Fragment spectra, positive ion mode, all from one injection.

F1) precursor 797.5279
{74.0571 (7), 120.9658 (15), 167.8207 (7), 258.0963 (9), 267.1678 (8), 277.9655 (10), 278.9398 (9), 339.2875 (24) "C21H39O3+", 375.1074 (9), 441.2366 (9), 459.2460 (100) "C21H41NaO7P+", 471.4473 (8), 511.7845 (8), 616.4786 (9), 617.3622 (9), 687.8259 (10)}
Assignment: Tentative composition C42H79NaO10P+.

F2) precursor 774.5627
{58.0812 (5), 66.8935 (6), 69.0694 (8) "C5H9+", 104.1065 (12) "C5H14NO+", 184.0728 (100) "C5H15NO4P+", 229.8359 (7), 231.2837 (8), 382.8638 (19), 496.3372 (23) "C24H51NO7P+", 522.3510 (11) "C26H53NO7P+", 589.5180 (79) "C38H69O4+", 652.5389 (7) "C39H75NO4P+", 774.5513 (21)}
Assignment: Tentatively the lipid PC 34:2;O (C42H80NO9P, [M+H]+). This scan alone may not settle the call.

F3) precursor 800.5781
{114.1085 (7), 172.9915 (9), 184.0730 (100) "C5H15NO4P+", 224.9016 (11), 355.2705 (9), 423.4969 (8), 462.2627 (8), 504.0264 (10), 800.5739 (13) "C44H83NO9P+ (precursor)"}
Assignment: Likely the lipid PC 36:3;O (C44H82NO9P, [M+H]+).

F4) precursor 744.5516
{86.0963 (1), 184.0727 (100) "C5H15NO4P+", 744.5505 (7) "C41H79NO8P+ (precursor)"}
Assignment: Likely formula C41H78NO8P ([M+H]+, ion C41H79NO8P+). Class: Glycerophospholipids.

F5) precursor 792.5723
{56.0631 (2), 59.9351 (1), 65.9169 (2), 228.1555 (2), 322.9450 (2), 339.2879 (100) "C21H39O3+", 339.3215 (1), 655.1867 (2), 656.6608 (2)}
Assignment: Likely formula C42H79O10P ([M+NH4]+, ion C42H83NO10P+). Class: Glycerophospholipids.

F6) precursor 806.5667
{86.0961 (1), 184.0727 (100) "C5H15NO4P+", 806.5661 (5) "C46H81NO8P+ (precursor)"}
Assignment: Likely formula C46H80NO8P ([M+H]+, ion C46H81NO8P+). Class: Glycerophospholipids.

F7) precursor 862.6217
{264.2687 (100) "C18H34N+", 407.4569 (31), 520.5067 (100) "C34H66NO2+", 633.4880 (29), 801.4945 (31), 805.9716 (31), 814.1926 (31)}
Assignment: Tentatively the lipid Hex2Cer 34:1;O2 (C46H87NO13, [M+H]+).

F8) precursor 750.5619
{59.9285 (4), 82.9266 (4), 91.0051 (5), 184.0726 (100) "C5H15NO4P+", 265.0719 (5), 503.3704 (5), 618.2693 (6), 706.5338 (7) "C38H77NO8P+ (C2H4O lost)", 750.5621 (12) "C40H81NO9P+ (precursor)"}
Assignment: Tentative composition C40H81NO9P+. This scan alone may not settle the call.
Possible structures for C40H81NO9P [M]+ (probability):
- CCCCCCCCCCCCCCCC(=O)OC(C(=O)CCCCCCCCCCCCCCC)C(COP(=O)(O)OCC[N+](C)(C)C)OO: 0.10
- none of these: 0.90

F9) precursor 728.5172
{86.0962 (30) "C5H12N+", 104.9080 (11), 104.9982 (9), 146.9810 (100) "C2H5NaO4P+", 184.0730 (10), 266.0734 (9), 273.0879 (9), 439.9875 (9), 518.7184 (9), 523.4705 (28) "C33H63O4+", 545.4548 (59) "C35H61O4+", 582.9290 (10), 669.4462 (51) "C35H67NaO8P+ (C3H9N lost)", 728.5164 (79) "C38H76NNaO8P+ (precursor)"}
Assignment: Likely formula C38H76NO8P ([M+Na]+, ion C38H76NNaO8P+). Class: Glycerophospholipids.

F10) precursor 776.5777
{86.0961 (1), 104.1067 (1), 184.0727 (100) "C5H15NO4P+", 776.5782 (7) "C42H83NO9P+ (precursor)"}
Assignment: Likely the lipid PC 34:1;O (C42H82NO9P, [M+H]+).

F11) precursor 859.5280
{96.0075 (8), 283.0182 (100) "C6H13NaO9P+", 368.6911 (9), 519.3800 (10) "C28H56O6P+", 575.4438 (10) "C32H64O6P+", 577.5130 (16) "C35H70NaO4+", 678.7024 (11), 859.5273 (18) "C43H81NaO13P+ (precursor)"}
Assignment: Likely the lipid PI 34:1 (C43H81O13P, [M+Na]+). Another ion of the same compound would help confirm this.

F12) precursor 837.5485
{96.0433 (8), 297.9546 (9), 420.3629 (11), 577.5156 (100) "C37H69O4+", 600.4387 (10)}
Assignment: Likely formula C43H81O13P ([M+H]+, ion C43H82O13P+). Class: Glycerophospholipids.

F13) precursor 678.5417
{184.0483 (2), 184.0727 (100) "C5H15NO4P+", 541.3724 (2), 593.3587 (2), 678.5410 (9) "C37H77NO7P+ (precursor)"}
Assignment: Likely the lipid PC O-29:0 (C37H76NO7P, [M+H]+).

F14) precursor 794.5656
{81.8804 (13), 184.0728 (100) "C5H15NO4P+", 267.0245 (13) "C8H12O8P+", 748.2649 (14)}
Assignment: Tentative composition C45H81NO8P+.

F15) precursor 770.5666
{69.0066 (2), 184.0727 (100) "C5H15NO4P+", 232.1758 (3), 770.5594 (5) "C43H81NO8P+ (precursor)"}
Assignment: Tentative composition C43H81NO8P+.

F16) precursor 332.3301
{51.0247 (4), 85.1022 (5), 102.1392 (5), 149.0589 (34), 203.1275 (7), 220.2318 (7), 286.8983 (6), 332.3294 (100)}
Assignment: Tentative composition C23H42N+. This scan alone may not settle the call.

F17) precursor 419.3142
{57.0858 (15), 66.0077 (18), 71.0855 (68) "C5H11+", 85.1007 (59) "C6H13+", 149.0228 (100) "C8H5O3+", 150.0126 (18), 356.0743 (19), 384.1362 (18), 408.8597 (25)}
Assignment: [M+H]+ of C26H42O4; probably Diisononyl phthalate, CC(C)CCCCCCOC(=O)c1ccccc1C(=O)OCCCCCCC(C)C or a near isomer. Class: Benzene and substituted derivatives.
Possible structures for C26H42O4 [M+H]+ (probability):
- Diisononyl phthalate, CC(C)CCCCCCOC(=O)c1ccccc1C(=O)OCCCCCCC(C)C: 0.40
- Bis(3,5,5-trimethylhexyl) phthalate, CC(CCOC(=O)c1ccccc1C(=O)OCCC(C)CC(C)(C)C)CC(C)(C)C: 0.09
- bis(2,4-dimethylheptyl) benzene-1,2-dicarboxylate, CCCC(C)CC(C)COC(=O)c1ccccc1C(=O)OCC(C)CC(C)CCC: 0.05
- Dinonyl phthalate, CCCCCCCCCOC(=O)c1ccccc1C(=O)OCCCCCCCCC: 0.04
- none of these: 0.42

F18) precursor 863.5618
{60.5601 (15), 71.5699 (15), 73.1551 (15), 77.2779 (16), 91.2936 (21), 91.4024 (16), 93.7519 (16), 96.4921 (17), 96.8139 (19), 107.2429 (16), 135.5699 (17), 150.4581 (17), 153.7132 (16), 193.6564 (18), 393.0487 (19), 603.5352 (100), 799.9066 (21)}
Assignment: Likely formula C45H83O13P ([M+H]+, ion C45H84O13P+). Much of the strong signal is not assigned to this ion.

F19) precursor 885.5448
{93.0704 (13) "C7H9+", 148.0015 (13), 283.0185 (100) "C6H13NaO9P+", 335.2125 (17), 464.8645 (16), 488.5249 (17), 577.3615 (16) "C31H55NaO6P+"}
Assignment: Likely the lipid PI 36:2 (C45H83O13P, [M+Na]+).

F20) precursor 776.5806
{55.0988 (3), 57.2623 (3), 82.5296 (3), 83.7258 (3), 91.2937 (5), 92.6912 (4), 184.0726 (100) "C5H15NO4P+", 732.5470 (12)}
Assignment: Tentatively the lipid PC 34:1;O (C42H82NO9P, [M+H]+). This scan alone may not settle the call.

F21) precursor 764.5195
{54.0255 (6), 184.0726 (100) "C5H15NO4P+", 297.9603 (9), 623.5004 (93) "C41H67O4+"}
Assignment: Tentative composition C43H75NO8P+. Class: Glycerophospholipids.

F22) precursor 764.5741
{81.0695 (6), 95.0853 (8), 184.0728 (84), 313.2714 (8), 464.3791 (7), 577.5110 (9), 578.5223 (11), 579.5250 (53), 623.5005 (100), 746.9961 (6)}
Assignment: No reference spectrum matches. Formula: undetermined.

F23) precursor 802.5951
{60.0113 (5), 184.0725 (100) "C5H15NO4P+", 326.6561 (8), 411.9059 (9), 517.9022 (6), 730.4277 (8), 758.5579 (13)}
Assignment: Likely the lipid PC 36:2;O (C44H84NO9P, [M+H]+).

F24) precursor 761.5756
{86.0961 (2), 184.0727 (100) "C5H15NO4P+", 185.0763 (31), 186.0773 (27), 187.0800 (3), 379.0980 (1), 391.8606 (2), 761.5748 (10) "C41H82N2O8P+ (precursor)"}
Assignment: Tentative composition C41H82N2O8P+. Another ion of the same compound would help confirm this.

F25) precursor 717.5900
{56.3081 (5), 56.3510 (4), 56.5447 (4), 56.6915 (4), 71.3948 (5), 78.4486 (5), 91.2945 (6), 133.4360 (5), 184.0728 (100) "C5H15NO4P+", 216.8288 (5), 250.3494 (6), 343.2792 (6)}
Assignment: [M+H]+ of SM 35:1;O2, C40H81N2O6P.

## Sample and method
Sample origin: Homo sapiens
Mass spectrometer: Thermo Q Exactive Orbitrap
Run details: extract: butanol-methanol 1:1; strain: CWR22res; genotype: empty vector control; material: prostate cancer cells; condition: CWR22res_EV; chromatography: Reversed phase; Acquity CSH C18 (100 x 2.1mm, 1.7um)
Title: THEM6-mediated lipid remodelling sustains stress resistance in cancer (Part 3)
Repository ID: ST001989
